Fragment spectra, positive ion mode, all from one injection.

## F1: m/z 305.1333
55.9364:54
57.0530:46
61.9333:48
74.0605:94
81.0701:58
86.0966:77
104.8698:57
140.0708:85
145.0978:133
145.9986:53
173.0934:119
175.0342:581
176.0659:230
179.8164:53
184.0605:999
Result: C12H21N2O7+; most likely C12H20N2O7 as [M+H]+. No structure assigned. This scan alone may not settle the call. (p = 0.71). It comes off at 67 s.
Peaks: m/z 74.0605 C3H8NO+; m/z 81.0701 C6H9+; m/z 86.0966 C5H12N+; m/z 140.0708 C7H10NO2+; m/z 145.0978 C6H13N2O2+; m/z 175.0342 C5H7N2O5+; m/z 184.0605 C8H10NO4+

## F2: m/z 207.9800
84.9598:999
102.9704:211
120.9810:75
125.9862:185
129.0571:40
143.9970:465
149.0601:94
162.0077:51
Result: Likely inorganic or metal-containing ion. (p = 0.80). It comes off at 130 s.

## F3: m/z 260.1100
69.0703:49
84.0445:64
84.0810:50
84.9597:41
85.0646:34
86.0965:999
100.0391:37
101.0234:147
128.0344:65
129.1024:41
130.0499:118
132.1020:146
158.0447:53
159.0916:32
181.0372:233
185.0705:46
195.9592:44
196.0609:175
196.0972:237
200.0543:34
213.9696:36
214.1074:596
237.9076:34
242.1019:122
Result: By mass alone: 132.1020 C6H14NO2+, 86.0965 C5H12N+, 84.0445 C4H6NO+. Commonly read as 86.0965 (leucine or isoleucine immonium), though other structures fit. No formula scored well. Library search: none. It comes off at 88 s.

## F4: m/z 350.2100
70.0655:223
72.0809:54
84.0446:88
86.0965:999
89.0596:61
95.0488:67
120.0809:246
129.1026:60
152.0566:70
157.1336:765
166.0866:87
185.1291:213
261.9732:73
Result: Ranked ion formulas (unconfirmed): C15H32N3O4S+ (score 0.70, explains 90%). The first would be C15H31N3O4S as [M+H]+. Under C15H32N3O4S+: fragment formulas: 185.1291 C9H17N2O2+, 166.0866 C9H12NO2+, 157.1336 C8H17N2O+, 129.1026 C6H13N2O+, 120.0809 C8H10N+, 95.0488 C6H7O+, 86.0965 C5H12N+, 84.0446 C4H6NO+, 72.0809 C4H10N+, 70.0655 C4H8N+. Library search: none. It comes off at 127 s.

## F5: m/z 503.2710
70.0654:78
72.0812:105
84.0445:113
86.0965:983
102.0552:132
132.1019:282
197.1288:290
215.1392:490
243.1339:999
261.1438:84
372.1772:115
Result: [M+H]+ of C22H38N4O9; a weak lead is CC(C)CC(N)C(=O)NC(CCC(=O)O)C(=O)NC(CCC(=O)O)C(=O)NC(CC(C)C)C(=O)O or something close to it. Class: Polypeptides. (p = 0.52). It comes off at 114 s.
Peaks: m/z 70.0654 C4H8N+; m/z 72.0812 C4H10N+; m/z 84.0445 C4H6NO+; m/z 86.0965 C5H12N+; m/z 102.0552 C4H8NO2+; m/z 132.1019 C6H14NO2+; m/z 197.1288 C10H17N2O2+; m/z 215.1392 C10H19N2O3+; m/z 243.1339 C11H19N2O4+; m/z 261.1438 C11H21N2O5+; m/z 372.1772 C16H26N3O7+
Candidates for C22H38N4O9 [M+H]+, with the chance of each: CC(C)CC(N)C(=O)NC(CCC(=O)O)C(=O)NC(CCC(=O)O)C(=O)NC(CC(C)C)C(=O)O, p=0.34; something else, p=0.66

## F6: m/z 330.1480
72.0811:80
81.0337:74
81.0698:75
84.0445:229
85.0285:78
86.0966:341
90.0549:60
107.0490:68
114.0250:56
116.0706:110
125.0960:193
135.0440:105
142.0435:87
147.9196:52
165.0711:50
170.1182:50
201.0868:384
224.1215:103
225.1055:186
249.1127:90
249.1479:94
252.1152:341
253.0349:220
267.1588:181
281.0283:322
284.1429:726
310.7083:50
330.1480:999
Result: Losses from the precursor: CH2O2 to 284.1429. Ranked ion formulas (unconfirmed): C14H24N3O4S+ (score 0.63, explains 88%). The first would be C14H23N3O4S as [M+H]+. Under C14H24N3O4S+: fragment formulas: 284.1429 C13H22N3O2S+, 252.1152 C12H18N3OS+, 225.1055 C11H17N2OS+, 224.1215 C11H18N3S+, 201.0868 C8H13N2O4+, 170.1182 C9H16NO2+, 142.0435 C5H8N3S+, 135.0440 C8H7O2+, 125.0960 C8H13O+, 116.0706 C5H10NO2+, 107.0490 C7H7O+, 90.0549 C3H8NO2+, 86.0966 C5H12N+, 85.0285 C4H5O2+, 84.0445 C4H6NO+, 81.0698 C6H9+, 81.0337 C5H5O+, 72.0811 C4H10N+. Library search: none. It comes off at 127 s.

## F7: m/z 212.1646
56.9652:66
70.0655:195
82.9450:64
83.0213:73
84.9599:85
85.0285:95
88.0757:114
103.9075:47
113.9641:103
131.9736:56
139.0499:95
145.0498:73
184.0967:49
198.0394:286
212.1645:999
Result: Best ion formula, uncertain: C12H22NO2+. It comes off at 57 s.

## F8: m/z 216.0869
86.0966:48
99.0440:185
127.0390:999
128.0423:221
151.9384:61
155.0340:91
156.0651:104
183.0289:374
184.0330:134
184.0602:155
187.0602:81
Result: Best ion formula, uncertain: C9H14NO5+. (p = 0.59). It comes off at 94 s.
Peaks: m/z 86.0966 C5H12N+; m/z 99.0440 C5H7O2+; m/z 127.0390 C6H7O3+ (C3H7NO2 lost); m/z 155.0340 C7H7O4+ (C2H7NO lost); m/z 156.0651 C7H10NO3+ (C2H4O2 lost); m/z 184.0602 C8H10NO4+ (CH4O lost); m/z 187.0602 C8H11O5+ (CH3N lost)

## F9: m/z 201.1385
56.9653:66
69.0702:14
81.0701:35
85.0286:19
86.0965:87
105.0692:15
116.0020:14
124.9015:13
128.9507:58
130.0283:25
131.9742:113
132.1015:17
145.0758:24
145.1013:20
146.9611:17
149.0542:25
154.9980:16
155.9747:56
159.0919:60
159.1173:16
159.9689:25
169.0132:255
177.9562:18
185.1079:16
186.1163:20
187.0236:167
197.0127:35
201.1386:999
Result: Losses from the precursor: C3H6 to 159.0919. By mass alone: 159.1173 C12H15+, 159.0919 C10H11N2+, 145.1013 C11H13+, 145.0758 C9H9N2+, 105.0692 C8H9+, 81.0701 C6H9+, 69.0702 C5H9+. Commonly read as 159.0919 (tryptophan immonium), though other structures fit. No formula scored well. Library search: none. It comes off at 127 s.

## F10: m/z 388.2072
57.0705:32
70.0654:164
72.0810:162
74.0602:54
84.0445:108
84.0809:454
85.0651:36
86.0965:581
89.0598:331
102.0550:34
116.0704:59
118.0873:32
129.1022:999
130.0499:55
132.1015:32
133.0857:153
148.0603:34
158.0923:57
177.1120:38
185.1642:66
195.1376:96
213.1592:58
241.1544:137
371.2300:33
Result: By mass alone: 158.0923 C6H12N3O2+, 130.0499 C5H8NO3+, 116.0704 C5H10NO2+, 89.0598 C4H9O2+, 86.0965 C5H12N+, 84.0809 C5H10N+, 84.0445 C4H6NO+, 74.0602 C3H8NO+, 72.0810 C4H10N+, 70.0654 C4H8N+. Commonly read as 89.0598 (polyethylene glycol unit), 86.0965 (leucine or isoleucine immonium), 84.0809 (lysine or pipecolate immonium), though other structures fit. Ranked ion formulas (unconfirmed): C17H30N3O7+ (score 0.36, explains 100%). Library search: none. It comes off at 111 s.

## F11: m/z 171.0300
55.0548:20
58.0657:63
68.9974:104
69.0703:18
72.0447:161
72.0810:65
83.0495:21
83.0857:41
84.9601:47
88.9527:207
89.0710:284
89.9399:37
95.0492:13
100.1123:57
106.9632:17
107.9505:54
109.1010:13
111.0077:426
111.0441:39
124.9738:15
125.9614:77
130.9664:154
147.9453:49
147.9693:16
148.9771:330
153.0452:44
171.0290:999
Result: By mass alone: 111.0441 C6H7O2+, 111.0077 C5H3O3+. No formula scored well. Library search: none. It comes off at 87 s.

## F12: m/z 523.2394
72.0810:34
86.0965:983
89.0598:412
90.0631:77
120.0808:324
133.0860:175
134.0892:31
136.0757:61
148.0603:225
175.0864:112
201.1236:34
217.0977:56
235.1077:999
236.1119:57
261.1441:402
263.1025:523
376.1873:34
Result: C24H35N4O9+; most likely C24H34N4O9 as [M+H]+. No structure assigned. Class: Polypeptides. (p = 0.71). It comes off at 121 s.
Peaks: m/z 86.0965 C5H12N+; m/z 89.0598 C4H9O2+; m/z 120.0808 C8H10N+; m/z 133.0860 C6H13O3+; m/z 136.0757 C8H10NO+; m/z 148.0603 C5H10NO4+; m/z 175.0864 C10H11N2O+; m/z 217.0977 C12H13N2O2+; m/z 235.1077 C12H15N2O3+; m/z 261.1441 C11H21N2O5+; m/z 263.1025 C13H15N2O4+

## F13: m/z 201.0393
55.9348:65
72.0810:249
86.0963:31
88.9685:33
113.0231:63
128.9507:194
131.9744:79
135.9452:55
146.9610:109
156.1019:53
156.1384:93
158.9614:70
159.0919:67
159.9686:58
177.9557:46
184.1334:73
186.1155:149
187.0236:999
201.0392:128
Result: Best ion formula, uncertain: C8H9O6+. (p = 0.61). It comes off at 107 s.
Peaks: m/z 113.0231 C5H5O3+ (C3H4O3 lost); m/z 187.0236 C7H7O6+ (CH2 lost); m/z 201.0392 C8H9O6+ (precursor)

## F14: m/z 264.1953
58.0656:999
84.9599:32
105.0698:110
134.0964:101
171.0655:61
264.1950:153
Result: [M+H]+ of C16H25NO2; a weak lead is Tramadol, COc1cccc(C2(O)CCCCC2CN(C)C)c1 or something close to it. (p = 0.59). It comes off at 125 s.
Peaks: m/z 58.0656 C3H8N+; m/z 105.0698 C8H9+; m/z 134.0964 C9H12N+; m/z 264.1950 C16H26NO2+ (precursor)
Candidates for C16H25NO2 [M+H]+, with the chance of each: Tramadol, COc1cccc(C2(O)CCCCC2CN(C)C)c1, p=0.35; Desvenlafaxine, CN(C)CC(c1ccc(O)cc1)C1(O)CCCCC1, p=0.10; CC1CCCC(CN(C)C)C1(O)c1cccc(O)c1, p=0.07; 3-[2-[(dimethylamino)methyl]-1-methoxycyclohexyl]phenol, COC1(c2cccc(O)c2)CCCCC1CN(C)C, p=0.03; CC1CCC(CN(C)C)C(O)(c2cccc(O)c2)C1, p=0.03; something else, p=0.42

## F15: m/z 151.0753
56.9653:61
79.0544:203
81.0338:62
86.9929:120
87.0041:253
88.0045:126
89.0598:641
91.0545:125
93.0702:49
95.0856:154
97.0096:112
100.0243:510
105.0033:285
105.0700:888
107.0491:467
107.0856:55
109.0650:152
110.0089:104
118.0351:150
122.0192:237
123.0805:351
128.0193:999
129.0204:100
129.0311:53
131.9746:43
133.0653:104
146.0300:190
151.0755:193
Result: C9H11O2+; most likely C9H10O2 as [M+H]+. No structure assigned. It comes off at 132 s.

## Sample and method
Source given for the study: environmental samples
Instrument: Q Exactive
Preparation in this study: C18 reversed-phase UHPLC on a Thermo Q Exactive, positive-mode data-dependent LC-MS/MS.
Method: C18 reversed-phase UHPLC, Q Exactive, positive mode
Title: EMP 500 Metabolomics
